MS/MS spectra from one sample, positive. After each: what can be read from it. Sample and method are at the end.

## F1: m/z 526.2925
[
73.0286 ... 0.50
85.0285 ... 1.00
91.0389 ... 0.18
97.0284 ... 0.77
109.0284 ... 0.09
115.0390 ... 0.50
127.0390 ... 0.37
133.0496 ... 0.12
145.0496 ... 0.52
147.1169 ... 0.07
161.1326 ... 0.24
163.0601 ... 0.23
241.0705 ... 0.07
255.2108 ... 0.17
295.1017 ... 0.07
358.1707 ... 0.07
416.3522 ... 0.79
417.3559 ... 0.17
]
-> Fragments with one fitting formula: 161.1326 C12H17+, 147.1169 C11H15+, 127.0390 C6H7O3+, 115.0390 C5H7O3+, 109.0284 C6H5O2+, 97.0284 C5H5O2+, 91.0389 C3H7O3+, 85.0285 C4H5O2+, 73.0286 C3H5O2+. RT = 8.6 min

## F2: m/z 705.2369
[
70.0653 ... 0.03
85.0285 ... 0.03 <C4H5O2+>
133.0649 ... 0.03 <C9H9O+>
137.0596 ... 0.38 <C8H9O2+>
161.0598 ... 0.08 <C10H9O2+>
175.0753 ... 0.12 <C11H11O2+>
187.0751 ... 0.05 <C12H11O2+>
199.0750 ... 0.04 <C13H11O2+>
211.0730 ... 0.03 <C12H12NaO2+>
251.1064 ... 0.07 <C17H15O2+>
279.1006 ... 0.06 <C18H15O3+>
291.1005 ... 0.05
311.1264 ... 0.08
337.0882 ... 0.04 <C14H18NaO8+>
495.1611 ... 0.04 <C25H28NaO9+>
527.1893 ... 0.06
543.1814 ... 0.04 <C26H32NaO11+>
705.2363 ... 1.00 <C32H42NaO16+ precursor>
]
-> Tentatively COc1cc(C2Oc3c(OC)cc(C=CCOC4OC(CO)C(O)C(O)C4O)cc3C2CO)ccc1OC1OC(CO)C(O)C(O)C1O or a related isomer (C32H42O16, [M+Na]+). Likely class: 2-arylbenzofuran flavonoids. RT = 8.1 min.
Structure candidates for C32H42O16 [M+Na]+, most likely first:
- COc1cc(C2Oc3c(OC)cc(C=CCOC4OC(CO)C(O)C(O)C4O)cc3C2CO)ccc1OC1OC(CO)C(O)C(O)C1O (18%)
- COc1ccc(C2Oc3c(OC)cc(C=CCOC4OC(CO)C(O)C(O)C4O)cc3C2CO)cc1OC1OC(CO)C(O)C(O)C1O (5%)
- COc1cc(C2Oc3c(OC)cc(C=CCOC4OC(CO)C(O)C(O)C4O)cc3C2COC2OC(CO)C(O)C(O)C2O)ccc1O (in silico) (3%)
- not listed (74%)

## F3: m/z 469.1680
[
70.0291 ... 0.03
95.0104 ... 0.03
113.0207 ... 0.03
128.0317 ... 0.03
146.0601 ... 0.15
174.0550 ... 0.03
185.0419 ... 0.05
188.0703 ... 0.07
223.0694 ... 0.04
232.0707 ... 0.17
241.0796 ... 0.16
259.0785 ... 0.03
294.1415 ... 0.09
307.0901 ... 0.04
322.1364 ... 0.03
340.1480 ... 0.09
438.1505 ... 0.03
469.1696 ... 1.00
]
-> Tentatively COc1cc(C=CCO)cc(OC)c1OC(CO)COC1OC(CO)C(O)C(O)C1O or a related isomer (C20H30O11, [M+Na]+). RT = 8.2 min

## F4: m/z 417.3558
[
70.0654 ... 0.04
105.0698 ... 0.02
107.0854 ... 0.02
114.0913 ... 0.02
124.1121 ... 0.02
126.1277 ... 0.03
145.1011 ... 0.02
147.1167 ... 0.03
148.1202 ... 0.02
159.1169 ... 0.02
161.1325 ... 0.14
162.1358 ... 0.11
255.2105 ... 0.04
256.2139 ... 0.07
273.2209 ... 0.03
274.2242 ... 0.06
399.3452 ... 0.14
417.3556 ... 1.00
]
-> Tentatively Tomatidine, CC1CCC2(NC1)OC1CC3C4CCC5CC(O)CCC5(C)C4CCC3(C)C1C2C (C27H45NO2, [M+H]+). What was isolated is the M+1 isotope of that ion. RT = 8.5 min

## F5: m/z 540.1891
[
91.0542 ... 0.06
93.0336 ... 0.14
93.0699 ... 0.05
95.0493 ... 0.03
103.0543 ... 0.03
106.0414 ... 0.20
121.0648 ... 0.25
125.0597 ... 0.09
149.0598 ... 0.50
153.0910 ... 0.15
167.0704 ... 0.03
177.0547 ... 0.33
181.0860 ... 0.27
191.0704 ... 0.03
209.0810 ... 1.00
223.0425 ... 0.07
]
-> Tentative formulas, best first: C21H34NO15+ (100% of fragment height). Fragments with one fitting formula: 125.0597 C7H9O2+, 121.0648 C8H9O+, 93.0336 C6H5O+, 91.0542 C7H7+. RT = 8.3 min

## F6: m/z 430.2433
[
81.0700 ... 0.14 <C6H9+>
84.0808 ... 0.16 <C5H10N+ tetrahydropyridinium (piperidine type)>
99.0440 ... 0.19 <C5H7O2+>
102.0913 ... 0.13 <C5H12NO+>
115.0390 ... 0.20 <C5H7O3+ (*C(=O)CCC(=O)OC)>
123.1168 ... 0.24 <C9H15+>
159.0652 ... 0.38 <C7H11O4+ (*CCOC(=O)CCC(=O)OC)>
176.0917 ... 0.04
216.1232 ... 1.00 <C10H18NO4+>
242.1392 ... 0.04 <C12H20NO4+>
253.1945 ... 0.05 <C19H25+>
271.2053 ... 0.06 <C19H27O+>
412.3209 ... 0.22
430.2435 ... 0.39 <C21H36NO8+ precursor>
]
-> Likely COC(=O)CCC(=O)OCCN1C(C)(C)CC(OC(=O)CCC(=O)OC)CC1(C)C (C21H35NO8, [M+H]+). Likely class: Carboxylic acids and derivatives. RT = 8.3 min.
Structure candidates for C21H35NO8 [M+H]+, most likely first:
- COC(=O)CCC(=O)OCCN1C(C)(C)CC(OC(=O)CCC(=O)OC)CC1(C)C (76%)
- not listed (24%)

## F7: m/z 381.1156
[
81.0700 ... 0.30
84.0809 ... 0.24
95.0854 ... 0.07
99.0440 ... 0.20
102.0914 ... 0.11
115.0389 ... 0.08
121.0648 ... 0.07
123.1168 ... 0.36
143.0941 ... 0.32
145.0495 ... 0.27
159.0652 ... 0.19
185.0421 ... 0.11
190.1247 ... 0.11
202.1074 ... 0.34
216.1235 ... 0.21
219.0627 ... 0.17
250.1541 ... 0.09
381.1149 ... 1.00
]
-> Mass differences fit C6H10O5 to 219.0627. Fragments with one fitting formula: 123.1168 C9H15+, 121.0648 C8H9O+, 115.0389 C5H7O3+, 102.0914 C5H12NO+, 99.0440 C5H7O2+, 95.0854 C7H11+, 84.0809 C5H10N+, 81.0700 C6H9+. RT = 8.2 min

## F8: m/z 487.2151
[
70.0654 ... 0.01
85.0285 ... 0.02 <C4H5O2+>
86.0965 ... 0.01
145.0495 ... 0.01
175.1190 ... 0.01
177.0551 ... 0.02 <C10H9O3+>
201.0369 ... 0.01 <C6H10NaO6+>
203.0527 ... 0.01
275.0737 ... 0.01 <C9H16NaO8+>
307.1769 ... 0.01
333.0791 ... 0.23 <C11H18NaO10+>
335.0948 ... 0.11 <C11H20NaO10+>
355.1738 ... 0.02 <C16H28NaO7+>
487.2150 ... 1.00 <C21H36NaO11+ precursor>
]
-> Tentatively C=CC(C)(CCC=C(C)CO)OC1OC(COC2OCC(O)C(O)C2O)C(O)C(O)C1O or a related isomer (C21H36O11, [M+Na]+). Likely class: Fatty Acyls. RT = 8.3 min.
Structure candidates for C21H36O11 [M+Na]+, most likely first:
- C=CC(C)(CCC=C(C)CO)OC1OC(COC2OCC(O)C(O)C2O)C(O)C(O)C1O (17%)
- not listed (83%)

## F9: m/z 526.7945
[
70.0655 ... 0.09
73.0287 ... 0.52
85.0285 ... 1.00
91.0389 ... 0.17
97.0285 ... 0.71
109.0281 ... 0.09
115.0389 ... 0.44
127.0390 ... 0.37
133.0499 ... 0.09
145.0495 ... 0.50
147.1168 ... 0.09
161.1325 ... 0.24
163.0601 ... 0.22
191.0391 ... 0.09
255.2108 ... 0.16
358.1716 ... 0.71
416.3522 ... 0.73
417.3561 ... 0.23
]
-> Fragments with one fitting formula: 161.1325 C12H17+, 147.1168 C11H15+, 127.0390 C6H7O3+, 115.0389 C5H7O3+, 97.0285 C5H5O2+, 91.0389 C3H7O3+, 85.0285 C4H5O2+, 73.0287 C3H5O2+, 70.0655 C4H8N+. RT = 8.6 min

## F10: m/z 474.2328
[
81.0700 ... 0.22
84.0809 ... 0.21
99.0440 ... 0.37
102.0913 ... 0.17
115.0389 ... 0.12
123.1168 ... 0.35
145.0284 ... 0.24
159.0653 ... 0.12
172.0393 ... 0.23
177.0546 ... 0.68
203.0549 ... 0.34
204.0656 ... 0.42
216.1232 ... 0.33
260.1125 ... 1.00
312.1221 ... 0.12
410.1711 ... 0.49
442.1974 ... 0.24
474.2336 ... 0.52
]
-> Fragments with one fitting formula: 123.1168 C9H15+, 115.0389 C5H7O3+, 102.0913 C5H12NO+, 99.0440 C5H7O2+, 84.0809 C5H10N+, 81.0700 C6H9+. RT = 8.2 min

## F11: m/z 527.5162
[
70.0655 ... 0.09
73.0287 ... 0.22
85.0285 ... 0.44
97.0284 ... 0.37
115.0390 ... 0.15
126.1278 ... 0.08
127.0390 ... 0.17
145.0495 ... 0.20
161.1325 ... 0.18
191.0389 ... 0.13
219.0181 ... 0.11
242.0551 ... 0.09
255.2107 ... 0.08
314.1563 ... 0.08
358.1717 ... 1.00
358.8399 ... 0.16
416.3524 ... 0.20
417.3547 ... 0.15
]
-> Fragments with one fitting formula: 161.1325 C12H17+, 127.0390 C6H7O3+, 126.1278 C8H16N+, 115.0390 C5H7O3+, 97.0284 C5H5O2+, 85.0285 C4H5O2+, 73.0287 C3H5O2+, 70.0655 C4H8N+. RT = 8.6 min

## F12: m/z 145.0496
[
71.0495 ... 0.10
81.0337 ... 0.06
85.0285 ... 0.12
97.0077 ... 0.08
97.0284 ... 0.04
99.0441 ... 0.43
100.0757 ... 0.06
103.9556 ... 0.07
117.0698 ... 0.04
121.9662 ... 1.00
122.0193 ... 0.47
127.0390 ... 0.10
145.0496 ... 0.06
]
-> The ion is C6H9O4+. Some main peaks are unassigned, so the spectrum may be mixed. RT = 8.5 min

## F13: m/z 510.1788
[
91.0542 ... 0.21 <C7H7+>
119.0492 ... 0.30 <C8H7O+>
121.0647 ... 0.20 <C8H9O+>
149.0597 ... 0.40 <C9H9O2+>
151.0754 ... 0.22 <C9H11O2+>
153.0910 ... 0.12 <C9H13O2+>
161.0596 ... 0.29 <C10H9O2+>
167.0703 ... 0.47 <C9H11O3+>
175.0755 ... 0.13 <C11H11O2+>
177.0546 ... 0.30 <C10H9O3+>
179.0704 ... 0.19 <C10H11O3+>
181.0860 ... 0.21 <C10H13O3+>
187.0753 ... 0.15 <C12H11O2+>
191.0702 ... 0.23 <C11H11O3+>
205.0860 ... 0.51 <C12H13O3+>
209.0809 ... 1.00 <C11H13O4+>
216.1135 ... 0.28 <C14H16O2+•>
363.1663 ... 0.22 <C16H27O9+>
]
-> Ion formula probably C24H32NO9S+. RT = 8.2 min

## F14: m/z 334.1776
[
81.0700 ... 0.08 <C6H9+>
115.0390 ... 0.04
120.0574 ... 1.00 <C5H11ClN+>
123.1167 ... 0.15 <C9H15+>
146.0732 ... 0.03
334.1774 ... 0.14 <C16H29ClNO4+ precursor>
]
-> C16H29ClNO4+; most likely C16H28ClNO4 as [M+H]+. No structure assigned. RT = 8.2 min.
Structure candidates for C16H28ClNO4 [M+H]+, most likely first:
- CC1(C)CC(OC(=O)CCCC(=O)O)CC(C)(C)N1CCCl (in silico) (14%)
- not listed (86%)

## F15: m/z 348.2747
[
79.0543 ... 0.11 <C6H7+>
81.0700 ... 0.25 <C6H9+>
91.0542 ... 0.11 <C7H7+>
93.0699 ... 0.13 <C7H9+>
95.0855 ... 0.16 <C7H11+>
105.0700 ... 0.09 <C8H9+>
107.0854 ... 0.10 <C8H11+>
109.1013 ... 0.08 <C8H13+>
121.1012 ... 0.11 <C9H13+>
123.1166 ... 0.09 <C9H15+>
136.0618 ... 1.00
229.1435 ... 0.08
276.2318 ... 0.10 <C18H30NO+ (loss of H8O4)>
294.2419 ... 0.14 <C18H32NO2+ (loss of 3 H2O)>
302.1281 ... 0.08
312.2531 ... 0.25 <C18H34NO3+ (loss of 2 H2O)>
330.2635 ... 0.69 <C18H36NO4+ (loss of H2O)>
348.2746 ... 1.00 <C18H38NO5+ precursor>
]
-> C18H38NO5+; most likely C18H37NO5 as [M+H]+. No structure assigned. RT = 8.2 min

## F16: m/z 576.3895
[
84.0808 ... 0.20 <C5H10N+>
85.0285 ... 0.02
91.0388 ... 0.02
97.0284 ... 0.02
105.0699 ... 0.02
107.0855 ... 0.02
112.0756 ... 0.52 <C6H10NO+>
121.1009 ... 0.02
124.1121 ... 0.05 <C8H14N+>
140.1069 ... 0.02
147.1168 ... 0.03 <C11H15+>
159.1168 ... 0.02
161.1324 ... 0.06 <C12H17+>
255.2105 ... 0.05 <C19H27+>
576.3895 ... 1.00 <C33H54NO7+ precursor>
]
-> Ion formula probably C33H54NO7+. RT = 8.3 min

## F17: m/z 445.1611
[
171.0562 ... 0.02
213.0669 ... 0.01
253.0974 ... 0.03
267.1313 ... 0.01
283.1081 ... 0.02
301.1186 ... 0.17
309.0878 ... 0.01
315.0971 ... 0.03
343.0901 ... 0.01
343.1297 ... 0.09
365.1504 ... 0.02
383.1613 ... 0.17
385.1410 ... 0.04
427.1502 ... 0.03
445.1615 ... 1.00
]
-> Likely metal adduct ion. RT = 8.3 min

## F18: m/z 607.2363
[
70.0655 ... 0.01
85.0285 ... 0.10 <C4H5O2+>
86.0967 ... 0.01
91.0391 ... 0.03 <C3H7O3+>
97.0284 ... 0.07 <C5H5O2+>
115.0393 ... 0.01 <C5H7O3+>
127.0389 ... 0.02 <C6H7O3+>
145.0498 ... 0.04 <C6H9O4+>
161.1329 ... 0.02 <C12H17+>
163.0606 ... 0.01 <C6H11O5+>
189.0524 ... 0.18 <C9H10NaO3+>
220.0715 ... 0.01
255.2114 ... 0.02 <C19H27+>
416.3532 ... 0.04
444.1755 ... 0.02 <C22H29NaO8+•>
445.1850 ... 0.18
578.4038 ... 0.06
607.2365 ... 1.00 <C28H40NaO13+ precursor>
]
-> Ion formula probably C28H40NaO13+. RT = 8.4 min.
Structure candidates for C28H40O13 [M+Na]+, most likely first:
- COc1cc(CC(CO)C(CO)Cc2cc(OC)c(OC3OC(CO)C(O)C(O)C3O)c(OC)c2)cc(OC)c1O (14%)
- not listed (86%)

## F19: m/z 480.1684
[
91.0542 ... 0.33 <C7H7+>
105.0335 ... 0.14 <C7H5O+>
105.0699 ... 0.10 <C8H9+>
109.0647 ... 0.11 <C7H9O+>
119.0491 ... 0.78 <C8H7O+>
133.0648 ... 0.13 <C9H9O+>
137.0597 ... 1.00 <C8H9O2+>
147.0440 ... 0.36 <C9H7O2+>
149.0596 ... 0.11 <C9H9O2+>
151.0754 ... 0.52 <C9H11O2+>
161.0597 ... 0.39 <C10H9O2+>
162.0675 ... 0.15 <C10H10O2+•>
175.0753 ... 0.27 <C11H11O2+>
179.0703 ... 0.41 <C10H11O3+>
187.0753 ... 0.16 <C12H11O2+>
193.0319 ... 0.09 <C10H9O2S+>
205.0859 ... 0.26 <C12H13O3+>
309.1114 ... 0.23 <C19H17O4+>
]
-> Ion formula probably C23H30NO8S+. RT = 8.2 min

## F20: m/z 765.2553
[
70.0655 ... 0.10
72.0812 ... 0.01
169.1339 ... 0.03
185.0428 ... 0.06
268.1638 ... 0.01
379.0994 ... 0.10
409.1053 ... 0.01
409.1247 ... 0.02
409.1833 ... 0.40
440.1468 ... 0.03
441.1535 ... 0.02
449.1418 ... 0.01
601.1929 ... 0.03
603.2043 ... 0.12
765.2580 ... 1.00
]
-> Mass differences fit C6H10O5 to 603.2043. Fragments with one fitting formula: 169.1339 C9H17N2O+, 70.0655 C4H8N+. RT = 8.2 min

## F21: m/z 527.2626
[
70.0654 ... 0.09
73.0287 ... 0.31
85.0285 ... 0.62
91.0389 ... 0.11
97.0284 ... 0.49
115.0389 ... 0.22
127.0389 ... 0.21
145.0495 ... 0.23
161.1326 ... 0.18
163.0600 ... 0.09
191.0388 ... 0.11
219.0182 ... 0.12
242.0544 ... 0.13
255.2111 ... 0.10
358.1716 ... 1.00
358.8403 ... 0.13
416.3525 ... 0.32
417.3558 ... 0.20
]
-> Fragments with one fitting formula: 161.1326 C12H17+, 127.0389 C6H7O3+, 115.0389 C5H7O3+, 97.0284 C5H5O2+, 91.0389 C3H7O3+, 85.0285 C4H5O2+, 73.0287 C3H5O2+, 70.0654 C4H8N+. RT = 8.6 min

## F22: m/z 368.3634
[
72.0810 ... 0.10 <C4H10N+>
100.1120 ... 1.00 <C6H14N+>
126.1278 ... 0.04 <C8H16N+>
280.2266 ... 0.22
351.3008 ... 0.07
368.3643 ... 0.56 <C22H46N3O+ precursor>
]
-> Ion formula probably C22H46N3O+. This scan alone may not settle the call. RT = 8.3 min.
Structure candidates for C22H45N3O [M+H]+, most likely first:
- C=CCCCCCCCC(=O)N(CCCCN(C)C)CCCCN(C)C (in silico) (13%)
- not listed (87%)

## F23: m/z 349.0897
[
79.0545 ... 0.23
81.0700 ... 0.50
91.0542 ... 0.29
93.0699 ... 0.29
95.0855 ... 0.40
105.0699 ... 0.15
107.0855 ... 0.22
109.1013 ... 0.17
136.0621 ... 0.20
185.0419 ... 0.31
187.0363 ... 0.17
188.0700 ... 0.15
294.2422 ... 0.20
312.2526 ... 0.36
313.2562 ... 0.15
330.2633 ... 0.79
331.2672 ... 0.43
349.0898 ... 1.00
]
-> Mass differences fit C6H10O5 to 187.0363. Fragments with one fitting formula: 109.1013 C8H13+, 107.0855 C8H11+, 105.0699 C8H9+, 95.0855 C7H11+, 93.0699 C7H9+, 91.0542 C7H7+, 81.0700 C6H9+, 79.0545 C6H7+. RT = 8.2 min

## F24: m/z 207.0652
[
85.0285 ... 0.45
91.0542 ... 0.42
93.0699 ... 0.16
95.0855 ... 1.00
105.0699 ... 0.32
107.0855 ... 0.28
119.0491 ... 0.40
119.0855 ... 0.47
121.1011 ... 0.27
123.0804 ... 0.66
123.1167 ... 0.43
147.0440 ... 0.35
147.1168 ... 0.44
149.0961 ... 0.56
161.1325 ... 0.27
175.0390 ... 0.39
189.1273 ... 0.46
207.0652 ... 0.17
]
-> The ion is C11H11O4+. RT = 8.2 min

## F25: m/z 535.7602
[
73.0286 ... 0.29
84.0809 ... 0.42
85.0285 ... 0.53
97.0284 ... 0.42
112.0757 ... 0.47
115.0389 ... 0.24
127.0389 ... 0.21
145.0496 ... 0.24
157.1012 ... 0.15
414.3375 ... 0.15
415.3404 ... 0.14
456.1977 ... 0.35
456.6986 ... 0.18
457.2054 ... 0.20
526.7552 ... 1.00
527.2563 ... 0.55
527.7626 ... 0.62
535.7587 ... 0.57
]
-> Fragments with one fitting formula: 157.1012 C12H13+, 127.0389 C6H7O3+, 115.0389 C5H7O3+, 112.0757 C6H10NO+, 97.0284 C5H5O2+, 85.0285 C4H5O2+, 84.0809 C5H10N+, 73.0286 C3H5O2+. RT = 8.3 min

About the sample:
Organism: Solanum lycopersicum
Mass spectrometer: Q Exactive
Sample metadata: extract: methanol-water (1:1); method: Scherzo column, positive ESI, Q Exactive; material: Stem
Study: Tomato Endophyte Positive Mode
MassIVE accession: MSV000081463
